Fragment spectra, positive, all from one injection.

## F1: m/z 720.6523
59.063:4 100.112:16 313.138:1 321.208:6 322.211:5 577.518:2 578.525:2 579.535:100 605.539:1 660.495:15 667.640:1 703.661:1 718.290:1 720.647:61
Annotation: Formula candidates: C45H86NO5+ (60% of fragment height). Fragments with one fitting formula: 100.112 C6H14N+. RT = 485 s

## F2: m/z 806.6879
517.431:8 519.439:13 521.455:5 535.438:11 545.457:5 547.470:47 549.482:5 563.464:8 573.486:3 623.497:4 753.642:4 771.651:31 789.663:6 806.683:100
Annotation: Losses from the precursor: NH3 to 789.663, H2O + NH3 to 771.651. RT = 505 s

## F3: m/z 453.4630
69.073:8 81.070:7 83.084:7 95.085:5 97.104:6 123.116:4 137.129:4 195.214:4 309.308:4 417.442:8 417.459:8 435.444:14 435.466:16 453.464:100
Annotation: Losses from the precursor: 2 H2O to 417.442. Fragments with one fitting formula: 123.116 C9H15+, 95.085 C7H11+, 81.070 C6H9+. RT = 443 s

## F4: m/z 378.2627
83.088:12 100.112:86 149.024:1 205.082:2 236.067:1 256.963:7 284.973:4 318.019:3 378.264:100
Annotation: Best ion formula, uncertain: C22H36NO4+. This scan alone may not settle the call. Estimated probability 0.70. RT = 496 s.
Peak assignments: 378.264 = precursor; 100.112 = C6H14N+

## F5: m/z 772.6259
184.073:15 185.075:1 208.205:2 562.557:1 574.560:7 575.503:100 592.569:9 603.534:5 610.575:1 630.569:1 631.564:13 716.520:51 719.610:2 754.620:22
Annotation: Best ion formula, uncertain: C44H86NO9+. This scan alone may not settle the call. RT = 439 s

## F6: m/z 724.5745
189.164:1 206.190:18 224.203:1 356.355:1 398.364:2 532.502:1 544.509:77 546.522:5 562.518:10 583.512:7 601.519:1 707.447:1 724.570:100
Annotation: Tentatively the lipid HexCer 36:3;O2 (C42H77NO8, [M+H]+). Estimated probability 0.68. RT = 391 s.
Peak assignments: 724.570 = precursor; 583.512 = C39H67O3+; 562.518 = C36H68NO3+; 546.522 = C36H68NO2+; 544.509 = C36H66NO2+; 206.190 = C14H24N+

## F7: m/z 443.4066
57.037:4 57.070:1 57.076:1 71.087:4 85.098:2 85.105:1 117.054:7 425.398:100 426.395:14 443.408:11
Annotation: Best ion formula, uncertain: C27H55O4+. RT = 393 s.
Peak assignments: 443.408 = precursor; 425.398 = C27H53O3+ loss of H2O; 117.054 = C5H9O3+

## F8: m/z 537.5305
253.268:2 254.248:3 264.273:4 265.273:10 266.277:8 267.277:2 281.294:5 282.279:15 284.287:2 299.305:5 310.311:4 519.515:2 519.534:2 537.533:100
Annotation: Best ion formula, uncertain: C34H69N2O2+. RT = 431 s

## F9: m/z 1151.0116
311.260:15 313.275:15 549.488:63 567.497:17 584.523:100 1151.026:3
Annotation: Ion formula C70H136NO10+; adduct and structure open. Another ion of the same compound would help confirm this. Much of the strong signal is not assigned to this ion. RT = 450 s

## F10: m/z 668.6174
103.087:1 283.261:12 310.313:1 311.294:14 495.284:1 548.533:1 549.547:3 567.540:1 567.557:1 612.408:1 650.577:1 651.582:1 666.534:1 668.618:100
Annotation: Best ion formula, uncertain: C41H82NO5+. Estimated probability 0.74. RT = 454 s.
Peak assignments: 668.618 = precursor; 311.294 = C20H39O2+

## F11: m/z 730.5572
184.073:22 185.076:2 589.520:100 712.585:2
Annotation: Best ion formula, uncertain: C42H77NNaO7+. Another ion of the same compound would help confirm this. Estimated probability 0.90. RT = 402 s.
Peak assignments: 184.073 = C10H11NNaO+

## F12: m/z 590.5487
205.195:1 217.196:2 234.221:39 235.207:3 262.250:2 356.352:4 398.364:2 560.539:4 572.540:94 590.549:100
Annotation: Tentatively the lipid Cer 38:3;O2 (C38H71NO3, [M+H]+). Estimated probability 0.54. RT = 449 s.
Peak assignments: 590.549 = precursor; 572.540 = C38H70NO2+ loss of H2O; 560.539 = C37H70NO2+ loss of CH2O; 356.352 = C22H46NO2+; 234.221 = C16H28N+

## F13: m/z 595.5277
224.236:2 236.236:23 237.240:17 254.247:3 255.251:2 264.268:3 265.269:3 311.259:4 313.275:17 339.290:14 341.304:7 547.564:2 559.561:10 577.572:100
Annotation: Best ion formula, uncertain: C37H71O5+. Much of the strong signal is not assigned to this ion. RT = 479 s

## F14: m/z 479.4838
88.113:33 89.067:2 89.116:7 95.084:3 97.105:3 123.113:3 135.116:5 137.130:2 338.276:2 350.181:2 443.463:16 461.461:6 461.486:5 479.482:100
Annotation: Losses from the precursor: 2 H2O to 443.463. Fragments with one fitting formula: 135.116 C10H15+, 88.113 C5H14N+. RT = 441 s

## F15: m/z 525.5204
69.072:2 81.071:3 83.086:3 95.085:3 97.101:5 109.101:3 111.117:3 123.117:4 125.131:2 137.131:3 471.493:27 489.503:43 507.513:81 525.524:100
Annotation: C34H69O3+; most likely C34H68O3 as [M+H]+. No structure assigned. Estimated probability 0.72. RT = 383 s.
Peak assignments: 525.524 = precursor; 507.513 = C34H67O2+ loss of H2O; 489.503 = C34H65O+ loss of 2 H2O; 471.493 = C34H63+ loss of 3 H2O; 123.117 = C9H15+; 111.117 = C8H15+; 109.101 = C8H13+; 97.101 = C7H13+; 95.085 = C7H11+

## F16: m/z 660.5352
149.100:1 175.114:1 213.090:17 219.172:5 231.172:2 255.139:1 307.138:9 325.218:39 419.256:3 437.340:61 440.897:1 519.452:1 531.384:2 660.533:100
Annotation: C44H70NO3+; most likely C44H66O3 as [M+NH4]+. No structure assigned. Estimated probability 0.70. RT = 404 s.
Possible structures for C44H66O3 [M+NH4]+ (probability): CC(C)(C)CC(C)(C)c1ccc(O)c(Cc2cc(C(C)(C)CC(C)(C)C)cc(Cc3cc(C(C)(C)CC(C)(C)C)ccc3O)c2O)c1, p=20%; 2,6-bis[(2-hydroxy-5-octylphenyl)methyl]-4-octylphenol, CCCCCCCCc1ccc(O)c(Cc2cc(CCCCCCCC)cc(Cc3cc(CCCCCCCC)ccc3O)c2O)c1, p=3%; CC(C)(C)CC(C)(C)c1ccc(OC(C)(Oc2ccc(C(C)(C)CC(C)(C)C)cc2)Oc2ccc(C(C)(C)CC(C)(C)C)cc2)cc1, p=3%; none of these, p=74%
Peak assignments: 660.533 = precursor; 437.340 = C30H45O2+; 419.256 = C28H35O3+; 325.218 = C22H29O2+; 213.090 = C14H13O2+

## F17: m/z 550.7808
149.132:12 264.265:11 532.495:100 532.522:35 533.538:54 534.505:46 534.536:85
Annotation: Reads as inorganic or metal-containing ion. Estimated probability 0.65. RT = 428 s

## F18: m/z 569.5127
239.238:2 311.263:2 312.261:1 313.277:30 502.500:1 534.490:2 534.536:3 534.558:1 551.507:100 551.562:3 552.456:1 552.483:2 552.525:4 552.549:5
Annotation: Best ion formula, uncertain: C35H69O5+. RT = 476 s.
Peak assignments: 551.507 = C35H67O4+ loss of H2O

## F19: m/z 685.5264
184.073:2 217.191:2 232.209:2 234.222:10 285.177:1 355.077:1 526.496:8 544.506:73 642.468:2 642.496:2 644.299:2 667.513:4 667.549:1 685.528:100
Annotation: Best ion formula, uncertain: C38H74N2O6P+. RT = 371 s

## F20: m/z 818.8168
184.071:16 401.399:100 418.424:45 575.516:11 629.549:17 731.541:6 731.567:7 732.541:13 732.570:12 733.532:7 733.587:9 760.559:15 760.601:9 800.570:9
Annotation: Ion formula C50H108NO6+; adduct and structure open. Another ion of the same compound would help confirm this. RT = 372 s

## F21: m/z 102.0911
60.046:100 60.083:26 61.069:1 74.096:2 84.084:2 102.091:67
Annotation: Best ion formula, uncertain: C5H12NO+. RT = 493 s

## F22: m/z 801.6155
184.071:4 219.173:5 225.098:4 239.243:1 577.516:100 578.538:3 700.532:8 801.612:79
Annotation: Best ion formula, uncertain: C44H86N2O8P+. Another ion of the same compound would help confirm this. RT = 415 s

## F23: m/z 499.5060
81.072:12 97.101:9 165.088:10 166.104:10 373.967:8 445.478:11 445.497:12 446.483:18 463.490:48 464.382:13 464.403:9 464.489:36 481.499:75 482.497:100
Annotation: Fragments with one fitting formula: 97.101 C7H13+. RT = 479 s

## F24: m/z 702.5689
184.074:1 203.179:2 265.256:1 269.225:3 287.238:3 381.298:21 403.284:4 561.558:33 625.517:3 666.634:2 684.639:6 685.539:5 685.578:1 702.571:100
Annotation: Formula candidates: C43H76NO6+ (78% of fragment height). If right, neutral C43H72O6, [M+NH4]+. Under C43H76NO6+: fragment formulas: 685.539 C43H73O6+, 625.517 C41H69O4+, 561.558 C38H73O2+, 403.284 C25H39O4+, 381.298 C23H41O4+, 287.238 C20H31O+, 269.225 C20H29+, 203.179 C15H23+. RT = 482 s

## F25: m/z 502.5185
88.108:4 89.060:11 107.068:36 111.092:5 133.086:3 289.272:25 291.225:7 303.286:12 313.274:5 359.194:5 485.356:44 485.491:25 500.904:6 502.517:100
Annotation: Losses from the precursor: NH3 to 485.491. Fragments with one fitting formula: 133.086 C6H13O3+, 111.092 C6H11N2+, 89.060 C4H9O2+. Often a marker: 89.060 (polyethylene glycol unit); isomers are possible. RT = 501 s

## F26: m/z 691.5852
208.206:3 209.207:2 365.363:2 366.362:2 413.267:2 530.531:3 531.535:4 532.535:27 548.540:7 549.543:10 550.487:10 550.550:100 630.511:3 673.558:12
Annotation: Reads as inorganic or metal-containing ion. Estimated probability 0.80. RT = 411 s

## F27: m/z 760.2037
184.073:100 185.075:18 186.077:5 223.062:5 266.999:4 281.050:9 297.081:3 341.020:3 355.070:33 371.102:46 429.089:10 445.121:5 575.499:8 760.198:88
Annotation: Reads as siloxane background ion. This scan alone may not settle the call. Estimated probability 0.93. RT = 404 s

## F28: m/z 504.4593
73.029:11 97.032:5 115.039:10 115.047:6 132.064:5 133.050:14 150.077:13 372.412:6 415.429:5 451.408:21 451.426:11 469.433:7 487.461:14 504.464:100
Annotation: Fragments with one fitting formula: 115.039 C5H7O3+, 73.029 C3H5O2+. RT = 390 s

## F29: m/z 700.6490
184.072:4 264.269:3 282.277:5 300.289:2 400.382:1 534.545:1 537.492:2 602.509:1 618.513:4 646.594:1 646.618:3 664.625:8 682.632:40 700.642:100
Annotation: Best ion formula, uncertain: C42H86NO6+. This scan alone may not settle the call. Estimated probability 0.80. RT = 484 s.
Peak assignments: 700.642 = precursor; 682.632 = C42H84NO5+ loss of H2O; 664.625 = C42H82NO4+ loss of 2 H2O; 300.289 = C18H38NO2+; 282.277 = C18H36NO+; 264.269 = C18H34N+

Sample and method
Study design: Aedes albopictus were reared under short-day (diapause-inducing) or long-day (diapause-averting) photoperiod. Eggs were snap-frozen 11 days after oviposition. The study compares metabolomic and lipidomic profiles of diapausing and non-diapausing eggs.
Run type: pooled QC
Method: QTOF positive mode
Data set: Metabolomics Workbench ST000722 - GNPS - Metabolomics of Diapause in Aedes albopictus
